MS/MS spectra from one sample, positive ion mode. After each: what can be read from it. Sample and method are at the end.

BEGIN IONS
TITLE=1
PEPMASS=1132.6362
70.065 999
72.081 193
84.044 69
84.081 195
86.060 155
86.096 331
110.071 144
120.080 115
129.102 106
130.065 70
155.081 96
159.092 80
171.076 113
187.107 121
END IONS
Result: Low-mass fragments fit 171.076 C7H11N2O3+, 159.092 C10H11N2+, 155.081 C7H11N2O2+, 130.065 C9H8N+, 129.102 C6H13N2O+, 120.080 C8H10N+, 110.071 C5H8N3+, 86.096 C5H12N+, 86.060 C4H8NO+, 84.081 C5H10N+, 84.044 C4H6NO+, 72.081 C4H10N+, 70.065 C4H8N+. Possible markers: 86.096 (leucine or isoleucine immonium), 84.081 (lysine or pipecolate immonium), 70.065 (proline immonium). Retention 4.8 min.

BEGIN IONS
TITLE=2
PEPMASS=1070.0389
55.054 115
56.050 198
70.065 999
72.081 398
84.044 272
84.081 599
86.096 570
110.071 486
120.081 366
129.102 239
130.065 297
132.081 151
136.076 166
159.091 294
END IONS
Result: Low-mass fragments fit 159.091 C10H11N2+, 136.076 C8H10NO+, 132.081 C9H10N+, 130.065 C9H8N+, 129.102 C6H13N2O+, 120.081 C8H10N+, 110.071 C5H8N3+, 86.096 C5H12N+, 84.081 C5H10N+, 84.044 C4H6NO+, 72.081 C4H10N+, 70.065 C4H8N+, 56.050 C3H6N+, 55.054 C4H7+. Possible markers: 159.091 (tryptophan immonium), 136.076 (tyrosine immonium), 130.065 (indole methylene). Retention 4.8 min.

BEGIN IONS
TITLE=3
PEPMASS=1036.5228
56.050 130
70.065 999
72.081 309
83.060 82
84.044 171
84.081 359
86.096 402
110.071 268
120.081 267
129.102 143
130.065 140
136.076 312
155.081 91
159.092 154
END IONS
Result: Low-mass fragments fit 159.092 C10H11N2+, 155.081 C7H11N2O2+, 136.076 C8H10NO+, 130.065 C9H8N+, 129.102 C6H13N2O+, 120.081 C8H10N+, 110.071 C5H8N3+, 86.096 C5H12N+, 84.081 C5H10N+, 84.044 C4H6NO+, 83.060 C4H7N2+, 72.081 C4H10N+, 70.065 C4H8N+, 56.050 C3H6N+. Possible markers: 159.092 (tryptophan immonium), 136.076 (tyrosine immonium), 120.081 (phenylalanine immonium). Retention 4.8 min.

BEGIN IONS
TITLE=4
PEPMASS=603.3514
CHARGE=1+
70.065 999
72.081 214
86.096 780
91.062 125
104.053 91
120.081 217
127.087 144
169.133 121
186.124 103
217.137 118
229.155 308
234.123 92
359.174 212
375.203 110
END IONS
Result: Low-mass fragments fit 169.133 C9H17N2O+, 127.087 C6H11N2O+, 120.081 C8H10N+, 86.096 C5H12N+, 72.081 C4H10N+, 70.065 C4H8N+. Possible markers: 120.081 (phenylalanine immonium), 86.096 (leucine or isoleucine immonium), 70.065 (proline immonium). Retention 4.8 min.

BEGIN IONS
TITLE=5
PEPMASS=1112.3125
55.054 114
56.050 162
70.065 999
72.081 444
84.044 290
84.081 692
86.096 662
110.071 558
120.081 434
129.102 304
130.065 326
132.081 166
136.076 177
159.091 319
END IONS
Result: Low-mass fragments fit 159.091 C10H11N2+, 136.076 C8H10NO+, 132.081 C9H10N+, 130.065 C9H8N+, 129.102 C6H13N2O+, 120.081 C8H10N+, 110.071 C5H8N3+, 86.096 C5H12N+, 84.081 C5H10N+, 84.044 C4H6NO+, 72.081 C4H10N+, 70.065 C4H8N+, 56.050 C3H6N+, 55.054 C4H7+. Possible markers: 159.091 (tryptophan immonium), 136.076 (tyrosine immonium), 130.065 (indole methylene). Retention 4.8 min.

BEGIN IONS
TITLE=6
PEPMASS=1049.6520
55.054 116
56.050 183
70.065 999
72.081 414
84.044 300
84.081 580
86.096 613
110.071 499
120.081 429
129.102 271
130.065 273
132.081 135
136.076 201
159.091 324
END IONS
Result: Low-mass fragments fit 159.091 C10H11N2+, 136.076 C8H10NO+, 132.081 C9H10N+, 130.065 C9H8N+, 129.102 C6H13N2O+, 120.081 C8H10N+, 110.071 C5H8N3+, 86.096 C5H12N+, 84.081 C5H10N+, 84.044 C4H6NO+, 72.081 C4H10N+, 70.065 C4H8N+, 56.050 C3H6N+, 55.054 C4H7+. Possible markers: 159.091 (tryptophan immonium), 136.076 (tyrosine immonium), 130.065 (indole methylene). Retention 4.8 min.

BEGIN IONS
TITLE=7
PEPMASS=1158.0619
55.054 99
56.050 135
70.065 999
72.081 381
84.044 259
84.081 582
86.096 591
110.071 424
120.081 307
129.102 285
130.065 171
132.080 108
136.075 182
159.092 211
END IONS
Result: Low-mass fragments fit 159.092 C10H11N2+, 136.075 C8H10NO+, 132.080 C9H10N+, 130.065 C9H8N+, 129.102 C6H13N2O+, 120.081 C8H10N+, 110.071 C5H8N3+, 86.096 C5H12N+, 84.081 C5H10N+, 84.044 C4H6NO+, 72.081 C4H10N+, 70.065 C4H8N+, 56.050 C3H6N+, 55.054 C4H7+. Possible markers: 159.092 (tryptophan immonium), 136.075 (tyrosine immonium), 130.065 (indole methylene). Retention 4.8 min.

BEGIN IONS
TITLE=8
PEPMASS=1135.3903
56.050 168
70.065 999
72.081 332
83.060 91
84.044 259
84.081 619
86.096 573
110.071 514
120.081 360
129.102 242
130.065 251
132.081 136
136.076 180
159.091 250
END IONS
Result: Low-mass fragments fit 159.091 C10H11N2+, 136.076 C8H10NO+, 132.081 C9H10N+, 130.065 C9H8N+, 129.102 C6H13N2O+, 120.081 C8H10N+, 110.071 C5H8N3+, 86.096 C5H12N+, 84.081 C5H10N+, 84.044 C4H6NO+, 83.060 C4H7N2+, 72.081 C4H10N+, 70.065 C4H8N+, 56.050 C3H6N+. Possible markers: 159.091 (tryptophan immonium), 136.076 (tyrosine immonium), 130.065 (indole methylene). Retention 4.8 min.

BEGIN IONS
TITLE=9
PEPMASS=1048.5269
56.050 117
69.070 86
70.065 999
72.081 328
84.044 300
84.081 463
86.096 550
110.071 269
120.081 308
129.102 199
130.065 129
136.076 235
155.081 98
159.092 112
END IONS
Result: Low-mass fragments fit 159.092 C10H11N2+, 155.081 C7H11N2O2+, 136.076 C8H10NO+, 130.065 C9H8N+, 129.102 C6H13N2O+, 120.081 C8H10N+, 110.071 C5H8N3+, 86.096 C5H12N+, 84.081 C5H10N+, 84.044 C4H6NO+, 72.081 C4H10N+, 70.065 C4H8N+, 69.070 C5H9+, 56.050 C3H6N+. Possible markers: 136.076 (tyrosine immonium), 120.081 (phenylalanine immonium), 110.071 (histidine immonium). Retention 4.8 min.

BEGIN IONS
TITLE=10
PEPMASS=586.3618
70.065 803 C4H8N+
72.081 111 C4H10N+
84.081 59 C5H10N+
86.096 999 C5H12N+
124.112 70 C8H14N+
129.102 77 C6H13N2O+
143.118 68 C7H15N2O+
169.133 190 C9H17N2O+
185.164 44 C10H21N2O+
215.137 45
217.137 133
229.154 680 C11H21N2O3+
243.133 47 C11H19N2O4+
245.131 119
END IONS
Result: C31H48N5O6+; most likely C31H47N5O6 as [M+H]+. No structure assigned. Confidence 0.77. Retention 4.9 min.

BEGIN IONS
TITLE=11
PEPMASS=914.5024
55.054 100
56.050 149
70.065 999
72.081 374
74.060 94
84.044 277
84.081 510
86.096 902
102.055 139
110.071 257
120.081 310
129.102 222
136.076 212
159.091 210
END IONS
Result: Low-mass fragments fit 159.091 C10H11N2+, 136.076 C8H10NO+, 129.102 C6H13N2O+, 120.081 C8H10N+, 110.071 C5H8N3+, 102.055 C4H8NO2+, 86.096 C5H12N+, 84.081 C5H10N+, 84.044 C4H6NO+, 74.060 C3H8NO+, 72.081 C4H10N+, 70.065 C4H8N+, 56.050 C3H6N+, 55.054 C4H7+. Possible markers: 159.091 (tryptophan immonium), 136.076 (tyrosine immonium), 120.081 (phenylalanine immonium). Retention 4.9 min.

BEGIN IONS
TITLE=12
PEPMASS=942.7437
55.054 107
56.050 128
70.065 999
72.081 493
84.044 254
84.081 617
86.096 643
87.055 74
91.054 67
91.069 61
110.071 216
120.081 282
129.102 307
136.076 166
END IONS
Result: Low-mass fragments fit 136.076 C8H10NO+, 129.102 C6H13N2O+, 120.081 C8H10N+, 110.071 C5H8N3+, 91.054 C7H7+, 87.055 C3H7N2O+, 86.096 C5H12N+, 84.081 C5H10N+, 84.044 C4H6NO+, 72.081 C4H10N+, 70.065 C4H8N+, 56.050 C3H6N+, 55.054 C4H7+. Possible markers: 136.076 (tyrosine immonium), 120.081 (phenylalanine immonium), 110.071 (histidine immonium). Retention 5.0 min.

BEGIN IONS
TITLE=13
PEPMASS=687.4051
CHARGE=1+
70.065 999 C4H8N+
72.081 76 C4H10N+
74.060 47 C3H8NO+
86.096 316 C5H12N+
120.081 354 C8H10N+
143.118 59 C7H15N2O+
155.083 61
171.112 142 C8H15N2O2+
183.149 178 C10H19N2O+
211.144 69 C11H19N2O2+
342.237 108
489.307 65
652.482 49
687.406 154 precursor
END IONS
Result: Ion formula probably C33H56N6NaO8+. This ion alone may not settle the call. Confidence 0.84. Retention 5.0 min.

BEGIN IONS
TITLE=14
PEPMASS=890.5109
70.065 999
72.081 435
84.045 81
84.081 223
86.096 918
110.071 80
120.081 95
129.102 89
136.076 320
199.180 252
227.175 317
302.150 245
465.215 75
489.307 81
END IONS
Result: Low-mass fragments fit 136.076 C8H10NO+, 129.102 C6H13N2O+, 120.081 C8H10N+, 110.071 C5H8N3+, 86.096 C5H12N+, 84.081 C5H10N+, 84.045 C4H6NO+, 72.081 C4H10N+, 70.065 C4H8N+. Possible markers: 136.076 (tyrosine immonium), 86.096 (leucine or isoleucine immonium), 84.081 (lysine or pipecolate immonium). Retention 5.1 min.

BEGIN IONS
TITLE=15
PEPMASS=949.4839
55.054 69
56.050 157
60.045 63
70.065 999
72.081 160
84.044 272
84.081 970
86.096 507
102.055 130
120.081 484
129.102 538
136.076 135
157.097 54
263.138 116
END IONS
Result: Low-mass fragments fit 157.097 C7H13N2O2+, 136.076 C8H10NO+, 129.102 C6H13N2O+, 120.081 C8H10N+, 102.055 C4H8NO2+, 86.096 C5H12N+, 84.081 C5H10N+, 84.044 C4H6NO+, 72.081 C4H10N+, 70.065 C4H8N+, 60.045 C2H6NO+, 56.050 C3H6N+, 55.054 C4H7+. Possible markers: 120.081 (phenylalanine immonium), 86.096 (leucine or isoleucine immonium), 84.081 (lysine or pipecolate immonium). Retention 5.3 min.

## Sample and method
Organism or sample type: Mus musculus
Acquired on: Q Exactive
Extract: 70% methanol
Material: duodenum
Genotype: wild type
Project: BAAT knockout mouse metabolome
